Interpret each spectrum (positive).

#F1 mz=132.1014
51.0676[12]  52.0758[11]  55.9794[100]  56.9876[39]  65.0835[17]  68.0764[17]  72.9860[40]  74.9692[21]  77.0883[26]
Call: Composition C6H14NO2+; not identified further. Some main peaks are unassigned, so the spectrum may be mixed. Retention time: 42 s.

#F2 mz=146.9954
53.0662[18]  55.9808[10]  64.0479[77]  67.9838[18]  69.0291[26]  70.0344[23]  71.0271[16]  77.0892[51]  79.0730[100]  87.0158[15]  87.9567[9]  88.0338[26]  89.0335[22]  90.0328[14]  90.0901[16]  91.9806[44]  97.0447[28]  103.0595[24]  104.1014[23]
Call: Tentative composition C4H4ClN2O2+. A better scan would help confirm this. Some main peaks are unassigned, so the spectrum may be mixed. Retention time: 42 s.

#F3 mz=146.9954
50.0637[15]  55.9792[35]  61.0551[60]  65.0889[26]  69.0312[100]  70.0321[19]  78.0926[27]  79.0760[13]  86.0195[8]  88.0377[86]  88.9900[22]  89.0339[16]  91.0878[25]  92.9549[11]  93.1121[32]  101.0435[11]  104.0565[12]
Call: Tentative composition C4H4ClN2O2+. A better scan would help confirm this. Some main peaks are unassigned, so the spectrum may be mixed. Retention time: 42 s.

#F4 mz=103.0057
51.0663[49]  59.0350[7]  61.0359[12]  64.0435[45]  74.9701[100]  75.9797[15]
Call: Reads as inorganic or metal-containing ion. A better scan would help confirm this. Confidence 0.78. Retention time: 42 s.

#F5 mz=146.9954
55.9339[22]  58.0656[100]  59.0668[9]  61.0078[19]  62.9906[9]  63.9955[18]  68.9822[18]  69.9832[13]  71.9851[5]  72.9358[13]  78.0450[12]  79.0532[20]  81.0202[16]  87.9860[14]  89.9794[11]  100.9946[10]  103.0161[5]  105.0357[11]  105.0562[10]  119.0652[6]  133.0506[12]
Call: Reads as inorganic or metal-containing ion. A better scan would help confirm this. Confidence 0.78. Retention time: 44 s.

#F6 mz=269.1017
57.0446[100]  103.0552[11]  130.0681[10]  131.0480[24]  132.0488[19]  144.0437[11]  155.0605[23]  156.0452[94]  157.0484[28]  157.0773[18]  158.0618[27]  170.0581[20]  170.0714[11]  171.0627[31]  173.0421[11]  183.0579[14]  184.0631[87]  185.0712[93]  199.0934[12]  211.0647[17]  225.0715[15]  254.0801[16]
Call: Tentative composition C14H13N4O2+. Another ion of the same compound would help confirm this. Confidence 0.68. Retention time: 45 s.
Peak assignments: 57.0446: C2H5N2+; 103.0552: C8H7+; 131.0480: C9H7O+; 144.0437: C9H6NO+; 155.0605: C10H7N2+; 156.0452: C10H6NO+; 157.0773: C10H9N2+; 170.0714: C10H8N3+ loss of C4H5NO2; 185.0712: C11H9N2O+ loss of C3H4N2O

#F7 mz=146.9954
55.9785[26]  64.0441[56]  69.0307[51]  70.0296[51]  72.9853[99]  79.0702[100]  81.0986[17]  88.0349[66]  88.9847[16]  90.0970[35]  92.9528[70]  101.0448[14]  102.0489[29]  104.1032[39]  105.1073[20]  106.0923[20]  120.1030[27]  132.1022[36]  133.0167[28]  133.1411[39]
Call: Tentative composition C4H4ClN2O2+. A better scan would help confirm this. Some main peaks are unassigned, so the spectrum may be mixed. Retention time: 44 s.

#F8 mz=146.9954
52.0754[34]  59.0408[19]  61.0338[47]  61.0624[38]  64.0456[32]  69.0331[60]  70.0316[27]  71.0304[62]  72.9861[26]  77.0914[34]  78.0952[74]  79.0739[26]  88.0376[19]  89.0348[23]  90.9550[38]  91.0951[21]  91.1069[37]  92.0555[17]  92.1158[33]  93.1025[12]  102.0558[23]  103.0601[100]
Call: Tentative composition C4H4ClN2O2+. A better scan would help confirm this. Some main peaks are unassigned, so the spectrum may be mixed. Retention time: 44 s.

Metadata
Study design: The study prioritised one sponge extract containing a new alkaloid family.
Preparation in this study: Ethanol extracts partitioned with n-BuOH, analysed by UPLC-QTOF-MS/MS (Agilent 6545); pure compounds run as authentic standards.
Sample: run type: standard; method: UPLC-QTOF MS/MS, Agilent 6545
Data set: Marine Specimens Lab
